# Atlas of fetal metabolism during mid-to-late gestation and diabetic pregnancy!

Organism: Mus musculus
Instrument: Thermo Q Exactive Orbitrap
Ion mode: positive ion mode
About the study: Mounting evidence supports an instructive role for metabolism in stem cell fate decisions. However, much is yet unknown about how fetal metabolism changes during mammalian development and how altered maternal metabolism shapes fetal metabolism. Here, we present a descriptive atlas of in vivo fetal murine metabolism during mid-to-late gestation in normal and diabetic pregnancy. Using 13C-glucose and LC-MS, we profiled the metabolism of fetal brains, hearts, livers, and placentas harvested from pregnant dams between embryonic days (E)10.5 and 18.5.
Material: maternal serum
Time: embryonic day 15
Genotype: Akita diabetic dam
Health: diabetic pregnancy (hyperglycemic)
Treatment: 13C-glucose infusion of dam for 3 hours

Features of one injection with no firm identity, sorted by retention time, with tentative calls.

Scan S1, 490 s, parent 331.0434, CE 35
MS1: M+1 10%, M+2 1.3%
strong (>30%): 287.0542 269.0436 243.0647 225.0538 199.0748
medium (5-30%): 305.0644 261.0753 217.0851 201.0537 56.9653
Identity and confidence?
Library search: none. Formula: undetermined. Mass differences fit CO2 to 287.0542.

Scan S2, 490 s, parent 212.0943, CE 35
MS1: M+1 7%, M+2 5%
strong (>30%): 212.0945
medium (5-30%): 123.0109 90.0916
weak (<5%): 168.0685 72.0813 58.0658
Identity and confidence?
Main product ions: 168.0685 C5H14NO3S+, 123.0109 C3H7O3S+, 90.0916 C4H12NO+, 72.0813 C4H10N+, 58.0658 C3H8N+. Composition C7H18NO4S+; not identified further. Likely class: Organic sulfonic acids and derivatives. Confidence 1.00.
Possible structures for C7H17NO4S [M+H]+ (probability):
  30% C[N+](C)(CCO)CCCS(=O)(=O)[O-]
  70% none of these

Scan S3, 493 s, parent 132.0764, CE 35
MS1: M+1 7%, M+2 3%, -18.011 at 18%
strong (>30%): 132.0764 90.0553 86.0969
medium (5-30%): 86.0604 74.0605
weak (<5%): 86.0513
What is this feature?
Assigned ions: 90.0553 C3H8NO2+, 74.0605 C3H8NO+. Tentatively Creatine, CN(CC(=O)O)C(=N)N (C4H9N3O2, [M+H]+). Likely class: Carboxylic acids and derivatives. Confidence 0.68.
Possible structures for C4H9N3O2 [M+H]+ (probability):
  68% Creatine, CN(CC(=O)O)C(=N)N
  32% none of these

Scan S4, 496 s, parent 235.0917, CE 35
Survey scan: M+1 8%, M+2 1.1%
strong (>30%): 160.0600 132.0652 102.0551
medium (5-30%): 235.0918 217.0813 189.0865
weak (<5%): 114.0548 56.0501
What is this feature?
Fragments: 217.0813 C8H13N2O5+, 189.0865 C7H13N2O4+, 160.0600 C6H10NO4+, 132.0652 C5H10NO3+, 114.0548 C5H8NO2+, 102.0551 C4H8NO2+. [M+H]+ of C8H14N2O6, probably Ethylenediaminetriacetic acid, O=C(O)CNCCN(CC(=O)O)CC(=O)O. Likely class: Carboxylic acids and derivatives. Confidence 0.71.
Possible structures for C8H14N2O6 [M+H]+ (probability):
  71% Ethylenediaminetriacetic acid, O=C(O)CNCCN(CC(=O)O)CC(=O)O
  29% none of these

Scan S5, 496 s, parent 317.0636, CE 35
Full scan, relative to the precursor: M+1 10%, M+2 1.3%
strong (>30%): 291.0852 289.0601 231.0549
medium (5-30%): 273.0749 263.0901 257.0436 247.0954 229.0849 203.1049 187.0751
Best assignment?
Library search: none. Formula: undetermined. Mass differences fit CO2 to 273.0749, C2H4O2 to 257.0436.

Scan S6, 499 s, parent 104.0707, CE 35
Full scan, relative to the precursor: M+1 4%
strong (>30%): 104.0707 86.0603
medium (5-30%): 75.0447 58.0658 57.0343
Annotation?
Peaks explained: 86.0603 C4H8NO+, 75.0447 C3H7O2+, 58.0658 C3H8N+, 57.0343 C3H5O+. Tentatively 3-aminoisobutanoic acid, CC(CN)C(=O)O (C4H9NO2, [M+H]+). Confidence 0.62.
Possible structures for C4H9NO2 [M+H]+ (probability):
  62% 3-aminoisobutanoic acid, CC(CN)C(=O)O
  38% none of these

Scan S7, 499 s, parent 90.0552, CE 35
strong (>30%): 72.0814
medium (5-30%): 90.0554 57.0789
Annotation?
Composition C3H8NO2+; not identified further. A better scan would help confirm this.

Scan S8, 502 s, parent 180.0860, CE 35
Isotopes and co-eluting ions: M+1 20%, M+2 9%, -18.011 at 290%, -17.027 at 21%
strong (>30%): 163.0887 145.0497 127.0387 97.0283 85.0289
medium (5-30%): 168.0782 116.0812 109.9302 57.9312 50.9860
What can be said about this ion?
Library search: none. Formula: undetermined. Mass differences fit H2O + NH3 to 145.0497. Small ions: 116.0812 C4H10N3O+.

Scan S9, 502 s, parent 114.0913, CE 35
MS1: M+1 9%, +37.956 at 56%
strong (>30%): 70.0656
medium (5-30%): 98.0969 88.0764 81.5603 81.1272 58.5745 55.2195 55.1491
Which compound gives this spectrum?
Likely formula C6H11NO ([M+H]+, ion C6H12NO+). Confidence 0.82.
Possible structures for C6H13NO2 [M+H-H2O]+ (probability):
  10% 4-(2-Hydroxyethyl)morpholine, OCCN1CCOCC1
  90% none of these

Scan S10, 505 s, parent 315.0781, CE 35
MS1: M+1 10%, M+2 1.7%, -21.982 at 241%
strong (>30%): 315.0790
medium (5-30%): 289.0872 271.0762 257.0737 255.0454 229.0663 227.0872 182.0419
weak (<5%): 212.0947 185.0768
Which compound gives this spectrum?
Peaks explained: 257.0737 C8H14N2NaO6+, 182.0419 C6H9NNaO4+. [M+Na]+ of C10H16N2O8, probably EDTA, O=C(O)CN(CCN(CC(=O)O)CC(=O)O)CC(=O)O. Likely class: Carboxylic acids and derivatives. Confidence 0.86.
Possible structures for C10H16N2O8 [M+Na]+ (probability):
  86% EDTA, O=C(O)CN(CCN(CC(=O)O)CC(=O)O)CC(=O)O
  14% none of these

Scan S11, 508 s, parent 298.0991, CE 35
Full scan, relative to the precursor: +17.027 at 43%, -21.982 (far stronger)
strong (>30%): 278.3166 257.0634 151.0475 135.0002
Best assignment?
Ion formula probably C10H17N3NaO6+. A better scan would help confirm this.

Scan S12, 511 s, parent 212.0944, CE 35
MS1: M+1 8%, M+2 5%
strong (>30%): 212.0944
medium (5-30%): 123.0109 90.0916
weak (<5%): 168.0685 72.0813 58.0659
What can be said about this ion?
Peaks explained: 168.0685 C5H14NO3S+, 123.0109 C3H7O3S+, 90.0916 C4H12NO+, 72.0813 C4H10N+, 58.0659 C3H8N+. Composition C7H18NO4S+; not identified further. Likely class: Organic sulfonic acids and derivatives. Confidence 1.00.
Possible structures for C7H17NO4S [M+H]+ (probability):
  30% C[N+](C)(CCO)CCCS(=O)(=O)[O-]
  70% none of these

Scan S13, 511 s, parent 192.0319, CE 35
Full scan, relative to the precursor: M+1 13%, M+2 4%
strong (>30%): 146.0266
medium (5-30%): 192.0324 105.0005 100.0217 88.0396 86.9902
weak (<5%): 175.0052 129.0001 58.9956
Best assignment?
Assigned ions: 146.0266 C5H8NO2S+, 105.0005 C3H5O2S+, 100.0217 C4H6NS+, 88.0396 C3H6NO2+. Tentatively 2-methyl-1,3-thiazolidine-2,4-dicarboxylic acid, CC1(C(=O)O)NC(C(=O)O)CS1 (C6H9NO4S, [M+H]+). Likely class: Carboxylic acids and derivatives. Confidence 0.50.
Possible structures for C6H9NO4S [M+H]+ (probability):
  50% 2-methyl-1,3-thiazolidine-2,4-dicarboxylic acid, CC1(C(=O)O)NC(C(=O)O)CS1
  8% 2-(carboxymethyl)-1,3-thiazolidine-4-carboxylic acid, O=C(O)CC1NC(C(=O)O)CS1
  5% 2-methyl-1,3-thiazolidine-2,5-dicarboxylic acid, CC1(C(=O)O)NCC(C(=O)O)S1
  4% thiomorpholine-3,5-dicarboxylic acid, O=C(O)C1CSCC(C(=O)O)N1
  33% none of these

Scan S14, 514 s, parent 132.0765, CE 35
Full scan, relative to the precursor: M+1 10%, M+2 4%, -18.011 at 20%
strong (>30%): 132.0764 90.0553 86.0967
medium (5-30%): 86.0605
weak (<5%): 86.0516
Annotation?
Tentatively Creatine, CN(CC(=O)O)C(=N)N (C4H9N3O2, [M+H]+). Likely class: Carboxylic acids and derivatives. Confidence 0.67.
Possible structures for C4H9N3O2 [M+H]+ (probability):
  67% Creatine, CN(CC(=O)O)C(=N)N
  33% none of these

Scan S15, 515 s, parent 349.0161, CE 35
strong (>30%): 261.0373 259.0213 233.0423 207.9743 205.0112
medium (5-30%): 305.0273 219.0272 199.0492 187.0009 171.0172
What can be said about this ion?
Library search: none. Formula candidates: C9H10N4O9P+, score 0.10. Mass differences fit CO2 to 305.0273.

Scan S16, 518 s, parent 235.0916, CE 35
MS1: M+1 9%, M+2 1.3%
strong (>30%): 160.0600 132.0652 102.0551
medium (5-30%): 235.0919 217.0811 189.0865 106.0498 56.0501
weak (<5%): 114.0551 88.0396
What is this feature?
Fragments: 189.0865 C7H13N2O4+, 160.0600 C6H10NO4+, 132.0652 C5H10NO3+, 102.0551 C4H8NO2+. [M+H]+ of C8H14N2O6, probably Ethylenediaminetriacetic acid, O=C(O)CNCCN(CC(=O)O)CC(=O)O. Likely class: Carboxylic acids and derivatives. Confidence 0.71.
Possible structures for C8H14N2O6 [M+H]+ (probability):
  71% Ethylenediaminetriacetic acid, O=C(O)CNCCN(CC(=O)O)CC(=O)O
  29% none of these

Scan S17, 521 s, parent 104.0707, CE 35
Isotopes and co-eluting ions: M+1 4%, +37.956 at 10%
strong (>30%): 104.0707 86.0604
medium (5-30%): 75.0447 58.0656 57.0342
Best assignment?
Assigned ions: 86.0604 C4H8NO+, 75.0447 C3H7O2+, 58.0656 C3H8N+, 57.0342 C3H5O+. Tentatively 3-aminoisobutanoic acid, CC(CN)C(=O)O (C4H9NO2, [M+H]+). Confidence 0.62.
Possible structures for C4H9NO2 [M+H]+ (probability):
  62% 3-aminoisobutanoic acid, CC(CN)C(=O)O
  38% none of these

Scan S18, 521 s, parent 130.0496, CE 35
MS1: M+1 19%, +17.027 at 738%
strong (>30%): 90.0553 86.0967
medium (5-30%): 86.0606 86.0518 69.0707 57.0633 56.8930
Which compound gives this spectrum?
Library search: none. Formula: undetermined. Mass differences fit CO2 to 86.0606. Small ions: 90.0553 C3H8NO2+, 86.0606 C4H8NO+.

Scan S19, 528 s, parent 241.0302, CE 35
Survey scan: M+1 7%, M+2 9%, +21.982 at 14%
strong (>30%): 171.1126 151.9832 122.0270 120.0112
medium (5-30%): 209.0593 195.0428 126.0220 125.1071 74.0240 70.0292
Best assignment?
Assigned ions: 151.9832 C3H6NO2S2+, 122.0270 C3H8NO2S+, 120.0112 C3H6NO2S+. [M+H]+ of C6H12N2O4S2, probably Cystine, NC(CSSCC(N)C(=O)O)C(=O)O. Likely class: Carboxylic acids and derivatives. Confidence 0.87.
Possible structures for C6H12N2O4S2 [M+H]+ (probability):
  87% Cystine, NC(CSSCC(N)C(=O)O)C(=O)O
  13% none of these

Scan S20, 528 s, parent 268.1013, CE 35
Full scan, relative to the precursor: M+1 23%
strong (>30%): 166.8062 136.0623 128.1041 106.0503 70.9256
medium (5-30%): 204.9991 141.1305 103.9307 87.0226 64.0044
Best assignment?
Ion formula probably C9H18NO8+. Much of the strong signal is not assigned to this ion.

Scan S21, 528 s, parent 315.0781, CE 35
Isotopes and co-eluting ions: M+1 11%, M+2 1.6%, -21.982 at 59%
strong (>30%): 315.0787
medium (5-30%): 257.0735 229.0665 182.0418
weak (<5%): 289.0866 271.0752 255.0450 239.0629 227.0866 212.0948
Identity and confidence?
Peaks explained: 257.0735 C8H14N2NaO6+, 182.0418 C6H9NNaO4+. [M+Na]+ of C10H16N2O8, probably EDTA, O=C(O)CN(CCN(CC(=O)O)CC(=O)O)CC(=O)O. Likely class: Carboxylic acids and derivatives. Confidence 0.86.
Possible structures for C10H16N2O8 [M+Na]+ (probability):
  86% EDTA, O=C(O)CN(CCN(CC(=O)O)CC(=O)O)CC(=O)O
  14% none of these

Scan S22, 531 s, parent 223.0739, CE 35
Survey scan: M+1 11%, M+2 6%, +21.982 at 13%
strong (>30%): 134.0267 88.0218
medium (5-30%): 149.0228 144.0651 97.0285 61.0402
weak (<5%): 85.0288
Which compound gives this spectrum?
Main product ions: 144.0651 C6H10NO3+, 134.0267 C4H8NO2S+, 97.0285 C5H5O2+, 88.0218 C3H6NS+, 85.0288 C4H5O2+. [M+H]+ of C7H14N2O4S, probably Cystathionine, NC(CCSCC(N)C(=O)O)C(=O)O. Likely class: Carboxylic acids and derivatives. Confidence 0.88.
Possible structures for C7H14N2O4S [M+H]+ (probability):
  88% Cystathionine, NC(CCSCC(N)C(=O)O)C(=O)O
  12% none of these

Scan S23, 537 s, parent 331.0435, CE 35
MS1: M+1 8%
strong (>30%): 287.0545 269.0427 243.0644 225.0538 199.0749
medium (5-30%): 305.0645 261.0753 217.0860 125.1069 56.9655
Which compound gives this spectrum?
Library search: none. Formula candidates: C8H17N2O8P2+, score 0.16. Mass differences fit CO2 to 287.0545. Small ions: 125.1069 C7H13N2+.

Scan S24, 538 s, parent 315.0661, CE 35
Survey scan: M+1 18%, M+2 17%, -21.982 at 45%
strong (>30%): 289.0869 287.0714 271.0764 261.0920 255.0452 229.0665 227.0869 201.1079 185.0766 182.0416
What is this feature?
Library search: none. Formula: undetermined. Mass differences fit CO to 287.0714, CO2 to 271.0764, C2H4O2 to 255.0452, C3H2O3 to 229.0665.

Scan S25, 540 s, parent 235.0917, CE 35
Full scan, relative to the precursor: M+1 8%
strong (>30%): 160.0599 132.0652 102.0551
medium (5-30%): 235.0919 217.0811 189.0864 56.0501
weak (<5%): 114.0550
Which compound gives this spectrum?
Assigned ions: 189.0864 C7H13N2O4+, 160.0599 C6H10NO4+, 132.0652 C5H10NO3+, 102.0551 C4H8NO2+. [M+H]+ of C8H14N2O6, probably Ethylenediaminetriacetic acid, O=C(O)CNCCN(CC(=O)O)CC(=O)O. Likely class: Carboxylic acids and derivatives. Confidence 0.71.
Possible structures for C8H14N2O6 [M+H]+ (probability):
  71% Ethylenediaminetriacetic acid, O=C(O)CNCCN(CC(=O)O)CC(=O)O
  29% none of these

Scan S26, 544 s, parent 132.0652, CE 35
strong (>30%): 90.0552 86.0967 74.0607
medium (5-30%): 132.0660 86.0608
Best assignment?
Composition C5H10NO3+; not identified further. Likely class: Carboxylic acids and derivatives. May be an in-source fragment. Confidence 1.00. The spectrum may be mixed.

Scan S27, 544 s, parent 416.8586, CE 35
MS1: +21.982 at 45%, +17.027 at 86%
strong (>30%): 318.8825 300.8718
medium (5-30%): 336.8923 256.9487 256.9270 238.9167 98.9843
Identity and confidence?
Reads as inorganic or metal-containing ion. Confidence 0.80.

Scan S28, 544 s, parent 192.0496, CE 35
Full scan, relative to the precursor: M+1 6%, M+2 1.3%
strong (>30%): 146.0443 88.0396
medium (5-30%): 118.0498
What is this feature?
[M+H]+ of C6H9NO6, probably Nitrilotriacetic acid, O=C(O)CN(CC(=O)O)CC(=O)O. Likely class: Carboxylic acids and derivatives. Confidence 0.88.
Possible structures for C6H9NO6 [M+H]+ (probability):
  88% Nitrilotriacetic acid, O=C(O)CN(CC(=O)O)CC(=O)O
  12% none of these

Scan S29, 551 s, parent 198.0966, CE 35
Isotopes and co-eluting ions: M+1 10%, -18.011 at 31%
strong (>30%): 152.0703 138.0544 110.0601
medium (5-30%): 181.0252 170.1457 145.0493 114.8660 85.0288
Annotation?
Ion formula probably C6H16NO6+. A better scan would help confirm this. Much of the strong signal is not assigned to this ion.

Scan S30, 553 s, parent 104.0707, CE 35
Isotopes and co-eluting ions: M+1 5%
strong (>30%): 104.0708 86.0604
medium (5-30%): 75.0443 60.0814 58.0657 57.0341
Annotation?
Assigned ions: 86.0604 C4H8NO+, 60.0814 C3H10N+, 57.0341 C3H5O+. Tentatively 3-aminoisobutanoic acid, CC(CN)C(=O)O (C4H9NO2, [M+H]+). Confidence 0.62.
Possible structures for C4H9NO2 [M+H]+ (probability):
  62% 3-aminoisobutanoic acid, CC(CN)C(=O)O
  38% none of these
